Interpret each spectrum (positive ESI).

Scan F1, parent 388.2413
70.0654 358 C4H8N+ | 72.0809 109 C4H10N+ | 84.0445 67 C4H6NO+ | 84.0809 64 C5H10N+ | 86.0965 999 C5H12N+ | 102.0549 82 C4H8NO2+ | 116.0707 72 C5H10NO2+ | 120.0807 78 | 132.1019 53 C6H14NO2+ | 134.0963 199 C9H12N+ | 146.1175 474 C7H16NO2+ | 147.1210 46 | 180.1018 145 C10H14NO2+ | 197.1280 207 C10H17N2O2+ loss of C8H17NO4 | 215.1389 304 C10H19N2O3+ loss of C8H15NO3 | 229.1548 83 C11H21N2O3+ loss of C7H13NO3 | 230.1385 114 C11H20NO4+ loss of C7H14N2O2 | 243.1336 140 C11H19N2O4+ loss of C7H15NO2
Result: Tentative composition C18H34N3O6+. A better scan would help confirm this. Retention 2.8 min.

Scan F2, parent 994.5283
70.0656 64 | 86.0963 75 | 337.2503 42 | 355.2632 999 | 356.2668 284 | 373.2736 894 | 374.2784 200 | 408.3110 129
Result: Fragments with one fitting formula: 86.0963 C5H12N+, 70.0656 C4H8N+. Retention 3.8 min.

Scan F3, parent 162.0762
60.0448 709 C2H6NO+ loss of C4H6O3 | 60.0812 380 C3H10N+ loss of C3H2O4 | 70.0654 239 C4H8N+ loss of C2H4O4 | 84.0444 736 C4H6NO+ loss of C2H6O3 | 84.0808 337 C5H10N+ loss of CH2O4 | 85.0284 289 C4H5O2+ loss of C2H7NO2 | 87.0440 263 C4H7O2+ loss of C2H5NO2 | 90.0549 340 C3H8NO2+ loss of C3H4O2 | 97.0283 318 C5H5O2+ loss of CH7NO2 | 98.0599 273 C5H8NO+ loss of CH2O2 + H2O | 102.0630 244 | 103.0388 273 C4H7O3+ loss of C2H5NO | 106.0498 390 C3H8NO3+ loss of C3H4O | 116.0705 498 C5H10NO2+ loss of CH2O2 | 133.0344 999 | 144.0654 361 C6H10NO3+ loss of H2O | 151.0450 244 | 162.0760 210 C6H12NO4+ (precursor)
Result: Ion formula C6H12NO4+; adduct and structure open. Retention 0.3 min.

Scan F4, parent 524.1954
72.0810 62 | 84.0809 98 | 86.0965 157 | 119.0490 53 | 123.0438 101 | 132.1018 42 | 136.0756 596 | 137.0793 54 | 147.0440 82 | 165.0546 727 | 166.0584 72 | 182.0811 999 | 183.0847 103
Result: Fragments with one fitting formula: 86.0965 C5H12N+, 84.0809 C5H10N+, 72.0810 C4H10N+. Retention 0.4 min.

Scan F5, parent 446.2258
70.0654 455 C4H8N+ | 74.0602 117 C3H8NO+ | 86.0964 289 C5H12N+ | 95.0853 144 C7H11+ | 102.0549 215 C4H8NO2+ | 104.0527 348 | 116.0705 895 C5H10NO2+ | 124.0756 603 C7H10NO+ | 131.0490 999 C9H7O+ | 133.0317 350 | 140.1069 178 C8H14NO+ | 150.0582 832 | 202.1221 478 C13H16NO+ | 217.1182 939 C9H17N2O4+ | 230.1176 482 C14H16NO2+ | 287.1597 333 C13H23N2O5+ loss of C10H9NO | 331.1648 126 C18H23N2O4+ loss of C5H9NO2 | 375.2347 380
Result: Likely formula C23H31N3O6 ([M+H]+, ion C23H32N3O6+). Retention 3.4 min.
Possible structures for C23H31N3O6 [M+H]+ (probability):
  CC(C)C(NC(=O)C=Cc1ccccc1)C(=O)NC(C(=O)N1CCCC1C(=O)O)C(C)O (in silico), p=0.12
  other, p=0.88

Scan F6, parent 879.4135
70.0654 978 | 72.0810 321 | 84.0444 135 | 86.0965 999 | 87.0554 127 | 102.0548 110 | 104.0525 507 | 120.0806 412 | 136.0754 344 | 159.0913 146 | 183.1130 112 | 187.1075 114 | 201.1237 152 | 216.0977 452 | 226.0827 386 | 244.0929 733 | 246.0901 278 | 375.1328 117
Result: Fragments with one fitting formula: 159.0913 C10H11N2+, 102.0548 C4H8NO2+, 87.0554 C3H7N2O+, 86.0965 C5H12N+, 84.0444 C4H6NO+, 72.0810 C4H10N+, 70.0654 C4H8N+. Retention 2.7 min.

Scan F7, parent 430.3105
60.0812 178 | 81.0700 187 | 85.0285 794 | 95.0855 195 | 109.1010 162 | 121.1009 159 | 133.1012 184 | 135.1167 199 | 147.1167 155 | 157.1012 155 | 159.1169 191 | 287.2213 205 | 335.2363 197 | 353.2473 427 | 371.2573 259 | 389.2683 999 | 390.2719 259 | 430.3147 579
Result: Fragments with one fitting formula: 159.1169 C12H15+, 157.1012 C12H13+, 147.1167 C11H15+, 135.1167 C10H15+, 133.1012 C10H13+, 121.1009 C9H13+, 109.1010 C8H13+, 95.0855 C7H11+, 85.0285 C4H5O2+, 81.0700 C6H9+, 60.0812 C3H10N+. Retention 4.2 min.

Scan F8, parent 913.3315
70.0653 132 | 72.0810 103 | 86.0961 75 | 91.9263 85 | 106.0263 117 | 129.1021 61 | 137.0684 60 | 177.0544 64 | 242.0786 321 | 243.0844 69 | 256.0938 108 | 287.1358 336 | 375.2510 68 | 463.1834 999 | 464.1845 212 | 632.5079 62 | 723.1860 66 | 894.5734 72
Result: Fragments with one fitting formula: 86.0961 C5H12N+, 72.0810 C4H10N+, 70.0653 C4H8N+. Retention 3.5 min.

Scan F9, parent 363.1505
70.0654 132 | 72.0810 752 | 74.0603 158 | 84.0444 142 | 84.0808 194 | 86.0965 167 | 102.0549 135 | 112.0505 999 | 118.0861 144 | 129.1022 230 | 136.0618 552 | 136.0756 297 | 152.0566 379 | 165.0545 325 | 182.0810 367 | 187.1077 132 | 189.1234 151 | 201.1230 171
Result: Fragments with one fitting formula: 118.0861 C5H12NO2+, 102.0549 C4H8NO2+, 86.0965 C5H12N+, 84.0808 C5H10N+, 84.0444 C4H6NO+, 74.0603 C3H8NO+, 72.0810 C4H10N+, 70.0654 C4H8N+. Retention 0.4 min.

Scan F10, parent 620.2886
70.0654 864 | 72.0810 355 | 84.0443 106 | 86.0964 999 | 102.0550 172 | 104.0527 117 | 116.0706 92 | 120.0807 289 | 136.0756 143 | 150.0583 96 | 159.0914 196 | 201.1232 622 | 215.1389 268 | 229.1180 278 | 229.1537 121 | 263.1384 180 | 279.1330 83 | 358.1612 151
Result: Fragments with one fitting formula: 159.0914 C10H11N2+, 136.0756 C8H10NO+, 116.0706 C5H10NO2+, 102.0550 C4H8NO2+, 86.0964 C5H12N+, 84.0443 C4H6NO+, 72.0810 C4H10N+, 70.0654 C4H8N+. Retention 2.6 min.

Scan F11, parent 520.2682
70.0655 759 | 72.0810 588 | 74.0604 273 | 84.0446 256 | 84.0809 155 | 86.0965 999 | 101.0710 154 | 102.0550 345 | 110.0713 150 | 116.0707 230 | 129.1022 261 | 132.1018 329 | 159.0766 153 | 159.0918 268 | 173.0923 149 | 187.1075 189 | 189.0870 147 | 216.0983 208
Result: Fragments with one fitting formula: 159.0918 C10H11N2+, 116.0707 C5H10NO2+, 102.0550 C4H8NO2+, 101.0710 C4H9N2O+, 86.0965 C5H12N+, 84.0809 C5H10N+, 84.0446 C4H6NO+, 74.0604 C3H8NO+, 72.0810 C4H10N+, 70.0655 C4H8N+. Retention 1.5 min.

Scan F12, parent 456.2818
70.0654 999 C4H8N+ | 72.0810 341 C4H10N+ | 84.0445 80 C4H6NO+ | 84.0809 80 C5H10N+ | 86.0965 749 C5H12N+ | 110.0712 261 C5H8N3+ | 116.0705 244 C5H10NO2+ | 120.0806 166 | 183.1127 93 C9H15N2O2+ | 183.1489 103 C10H19N2O+ | 187.1078 91 C8H15N2O3+ | 200.1388 77 C9H18N3O2+ | 215.1390 436 C10H19N2O3+ | 223.1556 81 C11H19N4O+ | 227.1023 106 C10H15N2O4+ | 229.1545 402 C11H21N2O3+ | 231.0967 76 C9H15N2O5+ | 251.1494 94
Result: Tentative composition C21H38N5O6+. Retention 2.1 min.

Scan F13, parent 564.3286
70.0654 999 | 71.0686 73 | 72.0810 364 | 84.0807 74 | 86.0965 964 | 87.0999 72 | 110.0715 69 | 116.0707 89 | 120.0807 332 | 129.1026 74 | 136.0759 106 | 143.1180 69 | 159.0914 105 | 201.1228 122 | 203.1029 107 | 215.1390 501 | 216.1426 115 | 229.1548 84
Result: Candidate ion formulas, none certain: C29H46N3O8+ (86% of fragment height). Fragments with one fitting formula: 159.0914 C10H11N2+, 143.1180 C7H15N2O+, 136.0759 C8H10NO+, 116.0707 C5H10NO2+, 86.0965 C5H12N+, 84.0807 C5H10N+, 72.0810 C4H10N+, 70.0654 C4H8N+. Retention 2.6 min.

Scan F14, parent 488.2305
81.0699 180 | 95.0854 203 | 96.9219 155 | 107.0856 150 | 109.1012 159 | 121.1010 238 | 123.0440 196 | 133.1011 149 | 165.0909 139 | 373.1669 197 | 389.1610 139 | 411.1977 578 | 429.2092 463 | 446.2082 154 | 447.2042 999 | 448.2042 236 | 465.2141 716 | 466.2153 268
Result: Fragments with one fitting formula: 133.1011 C10H13+, 121.1010 C9H13+, 109.1012 C8H13+, 107.0856 C8H11+, 95.0854 C7H11+, 81.0699 C6H9+. Retention 5.0 min.

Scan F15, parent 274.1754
72.0810 393 C4H10N+ | 86.0965 171 C5H12N+ loss of C7H12N2O4 | 115.0865 222 C5H11N2O+ loss of C7H13NO3 | 118.0861 123 C5H12NO2+ loss of C7H12N2O2 | 129.1021 999 | 130.1058 78 | 132.1018 146 C6H14NO2+ loss of C6H10N2O2 | 133.0316 46 | 143.0814 148 C6H11N2O2+ loss of C6H13NO2 | 157.0971 243 C7H13N2O2+ loss of C5H11NO2 | 203.1389 50 C9H19N2O3+ loss of C3H5NO
Result: [M+H]+ of C12H23N3O4; a weak lead is Gly-Val-Val, CC(C)C(NC(=O)C(NC(=O)CN)C(C)C)C(=O)O or something close to it. Retention 0.9 min.
Possible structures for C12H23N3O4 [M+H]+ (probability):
  Gly-Val-Val, CC(C)C(NC(=O)C(NC(=O)CN)C(C)C)C(=O)O, p=0.56
  other, p=0.44

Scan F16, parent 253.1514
70.0655 31 C4H8N+ loss of C7H14NNaO3 | 72.0813 28 C4H10N+ loss of C7H12NNaO3 | 84.0810 29 C5H10N+ loss of C6H12NNaO3 | 86.0965 77 C5H12N+ loss of C6H10NNaO3 | 104.1069 86 C5H14NO+ loss of C6H8NNaO2 | 110.0714 20 | 120.0806 37 | 121.0398 24 | 129.1027 22 | 136.0762 31 C8H10NO+ loss of C3H12NNaO2 | 140.0680 111 C5H11NNaO2+ loss of C6H11NO | 154.0837 154 C6H13NNaO2+ loss of C5H9NO | 189.0904 35 | 190.0331 24 | 199.0753 33 | 217.0856 46 | 236.0375 143 | 253.1531 999 C11H22N2NaO3+ (precursor)
Result: [M+Na]+ of C11H22N2O3; a weak lead is H-Ile-Val-OH, CCC(C)C(N)C(=O)NC(C(=O)O)C(C)C or something close to it. Likely class: Carboxylic acids and derivatives. This ion alone may not settle the call. Retention 2.2 min.

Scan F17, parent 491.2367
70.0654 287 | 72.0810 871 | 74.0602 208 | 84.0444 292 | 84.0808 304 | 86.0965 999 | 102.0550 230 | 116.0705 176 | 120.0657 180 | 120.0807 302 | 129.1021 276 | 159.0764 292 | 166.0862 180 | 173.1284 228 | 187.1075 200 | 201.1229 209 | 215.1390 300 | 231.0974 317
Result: Candidate ion formulas, none certain: C25H35N2O8+ (100% of fragment height). Fragments with one fitting formula: 159.0764 C6H11N2O3+, 116.0705 C5H10NO2+, 102.0550 C4H8NO2+, 86.0965 C5H12N+, 84.0808 C5H10N+, 84.0444 C4H6NO+, 74.0602 C3H8NO+, 72.0810 C4H10N+, 70.0654 C4H8N+. Retention 0.5 min.

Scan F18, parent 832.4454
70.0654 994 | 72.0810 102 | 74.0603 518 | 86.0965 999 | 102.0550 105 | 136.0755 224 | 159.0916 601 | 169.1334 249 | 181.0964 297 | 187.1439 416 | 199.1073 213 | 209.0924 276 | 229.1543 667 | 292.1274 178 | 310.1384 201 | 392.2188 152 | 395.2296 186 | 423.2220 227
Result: Fragments with one fitting formula: 159.0916 C10H11N2+, 102.0550 C4H8NO2+, 86.0965 C5H12N+, 74.0603 C3H8NO+, 72.0810 C4H10N+, 70.0654 C4H8N+. Retention 2.9 min.

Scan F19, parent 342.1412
70.0655 704 C4H8N+ | 72.0811 444 C4H10N+ | 84.0447 110 C4H6NO+ | 84.0809 160 C5H10N+ | 86.0966 999 C5H12N+ | 105.0337 74 C7H5O+ | 110.0713 231 C5H8N3+ | 116.0707 293 C5H10NO2+ | 120.0807 130 | 129.1022 184 | 133.0316 74 | 156.0771 78 C6H10N3O2+ loss of C10H11NaO2 | 163.0753 95 C10H11O2+ loss of C6H10N3NaO2 | 195.0738 92 C7H12N2NaO3+ loss of C9H9NO | 211.1056 155 C8H16N2NaO3+ loss of C8H5NO | 229.0611 89 | 306.0463 76 | 342.1440 489 C16H21N3NaO4+ (precursor)
Result: Tentative composition C16H21N3NaO4+. This ion alone may not settle the call. Retention 1.9 min.

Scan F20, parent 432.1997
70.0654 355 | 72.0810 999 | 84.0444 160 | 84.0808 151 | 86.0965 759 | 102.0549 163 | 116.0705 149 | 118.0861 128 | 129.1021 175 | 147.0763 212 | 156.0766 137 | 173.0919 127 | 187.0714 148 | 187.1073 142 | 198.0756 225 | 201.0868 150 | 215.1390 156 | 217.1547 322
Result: Fragments with one fitting formula: 173.0919 C7H13N2O3+, 147.0763 C5H11N2O3+, 118.0861 C5H12NO2+, 116.0705 C5H10NO2+, 102.0549 C4H8NO2+, 86.0965 C5H12N+, 84.0808 C5H10N+, 84.0444 C4H6NO+, 72.0810 C4H10N+, 70.0654 C4H8N+. Retention 0.5 min.

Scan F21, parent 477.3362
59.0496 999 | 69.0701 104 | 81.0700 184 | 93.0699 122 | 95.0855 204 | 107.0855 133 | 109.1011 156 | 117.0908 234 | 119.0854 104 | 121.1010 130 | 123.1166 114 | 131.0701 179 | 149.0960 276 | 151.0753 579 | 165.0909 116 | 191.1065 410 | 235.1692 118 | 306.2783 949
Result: Fragments with one fitting formula: 149.0960 C10H13O+, 123.1166 C9H15+, 121.1010 C9H13+, 119.0854 C9H11+, 109.1011 C8H13+, 107.0855 C8H11+, 95.0855 C7H11+, 93.0699 C7H9+, 81.0700 C6H9+, 69.0701 C5H9+, 59.0496 C3H7O+. Retention 5.1 min.

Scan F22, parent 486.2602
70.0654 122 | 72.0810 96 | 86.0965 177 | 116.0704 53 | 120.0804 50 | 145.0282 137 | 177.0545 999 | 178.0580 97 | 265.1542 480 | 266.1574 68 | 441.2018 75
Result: Fragments with one fitting formula: 116.0704 C5H10NO2+, 86.0965 C5H12N+, 72.0810 C4H10N+, 70.0654 C4H8N+. Retention 3.0 min.

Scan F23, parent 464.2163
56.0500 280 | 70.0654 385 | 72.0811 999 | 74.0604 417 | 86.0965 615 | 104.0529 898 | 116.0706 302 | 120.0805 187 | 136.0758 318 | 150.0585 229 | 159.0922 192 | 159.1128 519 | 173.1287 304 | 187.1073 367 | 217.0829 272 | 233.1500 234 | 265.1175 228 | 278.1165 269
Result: Candidate ion formulas, none certain: C18H34N5O7S+ (100% of fragment height). Fragments with one fitting formula: 159.1128 C7H15N2O2+, 136.0758 C8H10NO+, 116.0706 C5H10NO2+, 86.0965 C5H12N+, 74.0604 C3H8NO+, 72.0811 C4H10N+, 70.0654 C4H8N+, 56.0500 C3H6N+. Retention 1.4 min.

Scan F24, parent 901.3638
70.0655 134 C4H8N+ | 72.0810 45 C4H10N+ | 86.0964 111 C5H12N+ | 355.2634 125 C24H35O2+ | 356.2661 113 C20H35N3NaO+ | 411.2198 153 | 429.2302 241 | 447.2422 805 | 448.2443 176 | 465.2526 999 | 466.2543 176
Result: Likely formula C48H54N4O12 ([M+Na]+, ion C48H54N4NaO12+). This ion alone may not settle the call. Retention 3.9 min.

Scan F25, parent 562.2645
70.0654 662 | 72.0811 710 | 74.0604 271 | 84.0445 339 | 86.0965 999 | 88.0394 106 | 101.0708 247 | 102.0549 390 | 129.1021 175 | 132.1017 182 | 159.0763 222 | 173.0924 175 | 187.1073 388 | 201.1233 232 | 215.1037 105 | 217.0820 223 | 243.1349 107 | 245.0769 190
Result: Fragments with one fitting formula: 159.0763 C6H11N2O3+, 102.0549 C4H8NO2+, 101.0708 C4H9N2O+, 88.0394 C3H6NO2+, 86.0965 C5H12N+, 84.0445 C4H6NO+, 74.0604 C3H8NO+, 72.0811 C4H10N+, 70.0654 C4H8N+. Retention 1.4 min.

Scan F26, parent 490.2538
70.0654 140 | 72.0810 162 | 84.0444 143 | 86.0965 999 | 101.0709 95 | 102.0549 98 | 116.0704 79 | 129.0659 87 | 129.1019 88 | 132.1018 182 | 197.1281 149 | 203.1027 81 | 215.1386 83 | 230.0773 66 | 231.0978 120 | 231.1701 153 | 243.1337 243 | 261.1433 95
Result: Candidate ion formulas, none certain: C25H36N3O7+ (100% of fragment height). Fragments with one fitting formula: 132.1018 C6H14NO2+, 129.0659 C5H9N2O2+, 116.0704 C5H10NO2+, 102.0549 C4H8NO2+, 101.0709 C4H9N2O+, 86.0965 C5H12N+, 84.0444 C4H6NO+, 72.0810 C4H10N+, 70.0654 C4H8N+. Retention 0.7 min.

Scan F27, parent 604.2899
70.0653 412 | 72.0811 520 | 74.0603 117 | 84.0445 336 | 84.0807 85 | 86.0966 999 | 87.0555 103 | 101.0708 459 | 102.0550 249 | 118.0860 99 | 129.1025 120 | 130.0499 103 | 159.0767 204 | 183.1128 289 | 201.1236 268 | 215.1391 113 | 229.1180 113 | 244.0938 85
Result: Fragments with one fitting formula: 130.0499 C5H8NO3+, 118.0860 C5H12NO2+, 102.0550 C4H8NO2+, 101.0708 C4H9N2O+, 87.0555 C3H7N2O+, 86.0966 C5H12N+, 84.0807 C5H10N+, 84.0445 C4H6NO+, 74.0603 C3H8NO+, 72.0811 C4H10N+, 70.0653 C4H8N+. Retention 1.3 min.

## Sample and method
Organism: Mus musculus
Mass spectrometer: Q Exactive
Strain: C57BL/6N
Method: C18 UHPLC, Q Exactive, positive mode
Material: feces
Data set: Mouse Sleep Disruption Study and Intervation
